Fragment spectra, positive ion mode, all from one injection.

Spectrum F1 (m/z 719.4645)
109.0755 <67>
120.9402 <259>
147.0957 <56>
149.1079 <57>
263.2233 <67>
439.2170 <60>
457.2295 <103>
460.3582 <115>
575.5030 <215>
576.5043 <130>
599.5021 <728> "C37H68NaO4+ (C2HO4P lost)"
600.5024 <339>
601.5101 <124>
621.4852 <999> "C39H66NaO4+ (H3PO4 lost)"
622.4900 <453>
623.4949 <87>
717.4859 <147>
719.4647 <406> "precursor"
Result: Tentative composition C39H69NaO8P+. Estimated probability 0.51. Observed at 372 s.

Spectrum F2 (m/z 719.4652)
81.0405 <60>
95.0587 <85>
120.9413 <160>
263.2248 <105>
439.2147 <86>
457.2298 <72>
460.3593 <75>
575.5052 <174> "C37H67O4+ (C2H2NaO4P lost)"
576.5037 <141>
599.5009 <741> "C37H68NaO4+ (C2HO4P lost)"
600.5059 <311>
601.5093 <112>
603.5359 <62>
621.4849 <999> "C39H66NaO4+ (H3PO4 lost)"
622.4907 <460>
623.4935 <109>
717.4928 <392>
719.4649 <531> "precursor"
Result: Tentative composition C39H69NaO8P+. Estimated probability 0.51. Observed at 376 s.

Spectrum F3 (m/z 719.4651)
120.9404 <194>
123.0920 <65>
263.2230 <111> "C14H31O4+"
369.2303 <79>
370.2362 <78>
439.2207 <76> "C21H37NaO6P+"
457.2282 <66>
460.3603 <86>
575.5049 <191> "C37H67O4+ (C2H2NaO4P lost)"
576.5022 <102>
599.5036 <653> "C37H68NaO4+ (C2HO4P lost)"
600.5087 <303>
601.5129 <108>
621.4861 <999> "C39H66NaO4+ (H3PO4 lost)"
622.4885 <543>
623.4949 <93>
717.4935 <406>
719.4639 <385> "precursor"
Result: Likely formula C39H69O8P ([M+Na]+, ion C39H69NaO8P+). Class: Glycerophospholipids. Estimated probability 0.85. Observed at 377 s.

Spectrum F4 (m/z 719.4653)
81.0406 <59>
95.0566 <69>
109.0747 <82>
120.9414 <218>
123.0918 <71>
263.2246 <83>
457.2306 <83> "C21H39NaO7P+"
460.3589 <101>
575.5013 <166>
576.5043 <113>
599.5021 <741> "C37H68NaO4+ (C2HO4P lost)"
600.5035 <349>
601.5100 <112>
621.4849 <999> "C39H66NaO4+ (H3PO4 lost)"
622.4868 <394>
623.4987 <110> "C39H68NaO4+ (HO4P lost)"
717.4911 <284>
719.4642 <421> "precursor"
Result: Tentative composition C39H69NaO8P+. Estimated probability 0.51. Observed at 379 s.

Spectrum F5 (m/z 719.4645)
120.9408 <172>
123.0910 <53>
263.2221 <97> "C14H31O4+"
439.2181 <53>
457.2245 <63>
460.3626 <55>
575.5012 <130>
576.5063 <65>
599.5030 <646> "C37H68NaO4+ (C2HO4P lost)"
600.5067 <283>
601.5078 <109>
603.5346 <52>
621.4849 <999> "C39H66NaO4+ (H3PO4 lost)"
622.4868 <372>
623.4944 <126>
717.4463 <95>
717.4905 <136>
719.4666 <376> "precursor"
Result: Tentative composition C39H69NaO8P+. Estimated probability 0.51. Observed at 380 s.

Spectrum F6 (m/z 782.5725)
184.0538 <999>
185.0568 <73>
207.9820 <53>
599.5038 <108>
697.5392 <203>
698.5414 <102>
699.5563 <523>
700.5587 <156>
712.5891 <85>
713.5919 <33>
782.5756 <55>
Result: Tentative composition C44H81NO8P+. This ion alone may not settle the call. Observed at 381 s.

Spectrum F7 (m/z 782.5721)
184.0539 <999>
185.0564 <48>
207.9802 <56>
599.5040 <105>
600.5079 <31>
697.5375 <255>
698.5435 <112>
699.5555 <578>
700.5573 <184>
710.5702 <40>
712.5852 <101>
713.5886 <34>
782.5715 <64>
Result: Tentative composition C44H81NO8P+. This ion alone may not settle the call. Observed at 385 s.

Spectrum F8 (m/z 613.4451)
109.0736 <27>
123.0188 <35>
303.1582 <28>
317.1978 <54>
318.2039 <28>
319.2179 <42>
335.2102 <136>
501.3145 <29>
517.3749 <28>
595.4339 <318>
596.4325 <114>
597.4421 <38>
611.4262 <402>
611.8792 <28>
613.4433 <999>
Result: Tentative composition C38H61O6+. A better scan would help confirm this. Observed at 391 s.

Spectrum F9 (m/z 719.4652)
109.0762 <78>
120.9406 <219>
123.0906 <79>
263.2225 <161> "C14H31O4+"
337.2634 <77>
439.2180 <74>
460.3589 <70>
575.5018 <738>
576.5041 <372>
577.5111 <138>
599.5026 <657> "C37H68NaO4+ (C2HO4P lost)"
600.5056 <364>
601.5102 <100>
621.4843 <999> "C39H66NaO4+ (H3PO4 lost)"
622.4880 <497>
623.4954 <156>
717.4446 <132>
719.4657 <421> "precursor"
Result: Likely the lipid PA 36:4 (C39H69O8P, [M+Na]+). A better scan would help confirm this. Estimated probability 0.86. Observed at 413 s.

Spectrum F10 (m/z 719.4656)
81.0394 <80>
95.0572 <105>
109.0746 <72>
120.9410 <220>
123.0920 <85>
263.2232 <140>
460.3590 <111>
575.5035 <999>
576.5073 <464>
577.5112 <183>
599.5032 <580> "C37H68NaO4+ (C2HO4P lost)"
600.5067 <279>
601.5117 <121>
621.4865 <836> "C39H66NaO4+ (H3PO4 lost)"
622.4885 <408>
623.4917 <91>
717.4487 <90>
719.4655 <374> "precursor"
Result: Likely the lipid PA 36:4 (C39H69O8P, [M+Na]+). A better scan would help confirm this. Estimated probability 0.85. Observed at 414 s.

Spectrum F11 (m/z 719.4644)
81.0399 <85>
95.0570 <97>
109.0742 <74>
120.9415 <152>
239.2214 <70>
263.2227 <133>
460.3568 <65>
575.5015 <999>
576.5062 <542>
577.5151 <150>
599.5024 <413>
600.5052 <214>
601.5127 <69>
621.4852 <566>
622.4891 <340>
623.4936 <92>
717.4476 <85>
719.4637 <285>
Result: Tentative composition C39H69NaO8P+. A better scan would help confirm this. Observed at 418 s.

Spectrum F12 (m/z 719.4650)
95.0574 <94>
120.9407 <118>
123.0915 <58>
239.2209 <57>
263.2221 <114> "C14H31O4+"
306.2695 <62>
460.3615 <69>
575.5026 <999>
576.5065 <451>
577.5140 <140>
599.5040 <268> "C37H68NaO4+ (C2HO4P lost)"
600.5067 <152>
601.5144 <62>
621.4839 <546> "C39H66NaO4+ (H3PO4 lost)"
622.4888 <257>
623.4909 <79>
717.4458 <75>
719.4638 <215> "precursor"
Result: Likely formula C39H69O8P ([M+Na]+, ion C39H69NaO8P+). Class: Glycerophospholipids. A better scan would help confirm this. Estimated probability 0.84. Observed at 419 s.

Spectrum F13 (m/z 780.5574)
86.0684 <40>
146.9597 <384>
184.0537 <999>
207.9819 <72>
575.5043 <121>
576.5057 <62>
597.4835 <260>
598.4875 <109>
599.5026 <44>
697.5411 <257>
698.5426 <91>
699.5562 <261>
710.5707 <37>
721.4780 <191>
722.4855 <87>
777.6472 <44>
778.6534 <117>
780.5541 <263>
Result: Tentative composition C44H79NO8P+. A better scan would help confirm this. Observed at 426 s.

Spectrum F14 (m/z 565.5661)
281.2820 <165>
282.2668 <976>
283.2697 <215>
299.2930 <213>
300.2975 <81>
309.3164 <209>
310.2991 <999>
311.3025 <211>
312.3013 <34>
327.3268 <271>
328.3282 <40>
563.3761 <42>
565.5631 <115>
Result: Ranked ion formulas (unconfirmed): C36H73N2O2+ 0.38. Observed at 444 s.

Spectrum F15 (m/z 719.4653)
81.0401 <122>
120.9410 <248>
130.0626 <135>
263.2231 <145> "C14H31O4+"
460.3585 <192>
461.2027 <113>
575.5013 <367>
576.5020 <231>
599.5027 <630> "C37H68NaO4+ (C2HO4P lost)"
600.5079 <287>
601.5165 <183>
603.5349 <131>
621.4827 <999> "C39H66NaO4+ (H3PO4 lost)"
622.4897 <516> "C39H67NaO4+•"
623.5065 <120>
625.5169 <111>
717.4441 <435>
719.4648 <345> "precursor"
Result: Tentative composition C39H69NaO8P+. Estimated probability 0.51. Observed at 450 s.

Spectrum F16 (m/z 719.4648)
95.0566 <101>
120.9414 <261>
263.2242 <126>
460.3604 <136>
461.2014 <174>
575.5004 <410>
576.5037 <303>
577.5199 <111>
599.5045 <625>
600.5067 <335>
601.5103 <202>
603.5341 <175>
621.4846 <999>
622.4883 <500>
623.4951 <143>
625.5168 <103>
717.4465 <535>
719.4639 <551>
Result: Likely formula C39H69O8P ([M+Na]+, ion C39H69NaO8P+). Observed at 454 s.

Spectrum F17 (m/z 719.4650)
120.9415 <239>
263.2204 <143> "C14H31O4+"
439.2173 <119>
460.3568 <222> "C29H48O4+•"
461.1983 <142>
484.3620 <174>
575.5031 <438>
576.5018 <130>
599.5039 <793> "C37H68NaO4+ (C2HO4P lost)"
600.5090 <288>
601.5195 <229>
603.5308 <135>
621.4849 <999> "C39H66NaO4+ (H3PO4 lost)"
622.4869 <414>
623.4951 <273>
625.5156 <147>
717.4474 <501>
719.4648 <450> "precursor"
Result: Likely the lipid PA 36:4 (C39H69O8P, [M+Na]+). A better scan would help confirm this. Estimated probability 0.77. Observed at 455 s.

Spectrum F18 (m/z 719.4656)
84.0504 <103>
95.0564 <104>
120.9424 <288>
439.2191 <129>
460.3531 <179>
461.1997 <181>
575.5027 <377>
576.5081 <151>
599.5034 <577> "C37H68NaO4+ (C2HO4P lost)"
600.5114 <231>
601.5136 <165>
603.5414 <117>
621.4866 <999> "C39H66NaO4+ (H3PO4 lost)"
622.4897 <427>
623.4920 <185>
625.5169 <119>
717.4454 <540>
719.4628 <465> "precursor"
Result: Likely formula C39H69O8P ([M+Na]+, ion C39H69NaO8P+). Class: Glycerophospholipids. Estimated probability 0.88. Observed at 457 s.

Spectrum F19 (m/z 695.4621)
109.0729 <118>
120.9404 <165>
133.0799 <88>
149.1093 <86>
194.0842 <87>
245.2088 <87>
263.2228 <180> "C14H31O4+"
337.2661 <158>
575.5027 <638> "C35H68NaO4+ (C2HO4P lost)"
576.5110 <388>
577.5181 <192>
595.4687 <117>
597.4830 <999> "C37H66NaO4+ (H3PO4 lost)"
598.4874 <496>
599.5013 <700> "C37H68NaO4+ (HO4P lost)"
600.5062 <258>
693.4671 <175>
695.4624 <517> "precursor"
Result: Likely the lipid PA 34:2 (C37H69O8P, [M+Na]+). A better scan would help confirm this. Estimated probability 0.79. Observed at 459 s.

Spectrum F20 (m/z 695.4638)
81.0400 <78>
109.0759 <87>
120.9407 <247>
123.0915 <153>
263.2237 <86>
337.2683 <79>
575.4993 <745> "C35H68NaO4+ (C2HO4P lost)"
576.5082 <298>
577.5197 <127>
595.4803 <131> "C34H69NaO4P+ (C3O4 lost)"
597.4871 <999> "C37H66NaO4+ (H3PO4 lost)"
598.4885 <370>
599.4966 <365>
600.5074 <94>
601.5196 <86>
693.4457 <95>
693.4857 <186>
695.4626 <376> "precursor"
Result: Lipid PA 34:2 (C37H69O8P, [M+Na]+); chains and positions are not fixed. A better scan would help confirm this. Estimated probability 0.90. Observed at 462 s.

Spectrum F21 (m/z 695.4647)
95.0575 <83>
120.9406 <337>
121.0769 <97>
135.0953 <101>
337.2690 <89>
365.0944 <96>
439.2181 <73>
575.5014 <745> "C35H68NaO4+ (C2HO4P lost)"
576.5047 <327>
577.5084 <157>
578.5151 <86>
597.4870 <999> "C37H66NaO4+ (H3PO4 lost)"
598.4847 <479>
599.4993 <362> "C37H68NaO4+ (HO4P lost)"
600.5102 <189>
693.4285 <116>
693.4788 <122>
695.4634 <403> "precursor"
Result: Likely the lipid PA 34:2 (C37H69O8P, [M+Na]+). Estimated probability 0.88. Observed at 464 s.

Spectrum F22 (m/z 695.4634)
109.0750 <110>
120.9400 <258>
123.0926 <94>
239.2247 <89>
263.2251 <84>
337.2632 <76>
439.2192 <79>
575.5008 <682> "C35H68NaO4+ (C2HO4P lost)"
576.5063 <255>
577.5134 <91>
595.4711 <81>
597.4825 <999> "C37H66NaO4+ (H3PO4 lost)"
598.4910 <328> "C37H67NaO4+•"
599.4971 <412>
600.5090 <136>
693.4636 <84>
693.5024 <90>
695.4661 <404> "precursor"
Result: Likely the lipid PA 34:2 (C37H69O8P, [M+Na]+). Estimated probability 0.89. Observed at 465 s.

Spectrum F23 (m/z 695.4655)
95.0565 <62>
109.0741 <93>
120.9405 <269>
239.2235 <89>
263.2219 <97> "C14H31O4+"
433.2236 <56>
575.5022 <935> "C35H68NaO4+ (C2HO4P lost)"
576.5037 <349>
577.5093 <129>
597.4839 <999> "C37H66NaO4+ (H3PO4 lost)"
598.4859 <457>
599.5003 <364> "C37H68NaO4+ (HO4P lost)"
600.5013 <114>
601.5056 <56>
692.4622 <76>
693.4725 <129>
693.5597 <64>
695.4601 <364> "precursor"
Result: Likely formula C37H69O8P ([M+Na]+, ion C37H69NaO8P+). Class: Glycerophospholipids. A better scan would help confirm this. Estimated probability 0.86. Observed at 468 s.

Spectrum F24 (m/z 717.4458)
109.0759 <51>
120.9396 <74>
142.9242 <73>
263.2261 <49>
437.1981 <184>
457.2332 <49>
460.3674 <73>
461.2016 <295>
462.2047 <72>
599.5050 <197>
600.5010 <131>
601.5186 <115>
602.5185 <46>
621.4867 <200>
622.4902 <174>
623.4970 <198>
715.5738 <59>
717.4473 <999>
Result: Tentative composition C39H67NaO8P+. A better scan would help confirm this. Observed at 490 s.

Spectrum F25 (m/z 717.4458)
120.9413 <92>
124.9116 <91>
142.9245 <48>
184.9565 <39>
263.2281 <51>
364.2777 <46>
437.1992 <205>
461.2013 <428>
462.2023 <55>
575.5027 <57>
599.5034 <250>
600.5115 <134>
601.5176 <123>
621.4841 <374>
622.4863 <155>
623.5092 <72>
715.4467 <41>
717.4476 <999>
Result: Tentative composition C39H67NaO8P+. A better scan would help confirm this. Observed at 491 s.

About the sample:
Study organism: Several mushrooms species
Instrument: impact HD
Material: mushroom fruiting body tissue
Extract: methanol
Setting: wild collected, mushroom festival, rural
Dataset: Mount Pisgah Mushrooms 2019 Samples
Keywords: Mushrooms, Mount Pisgah
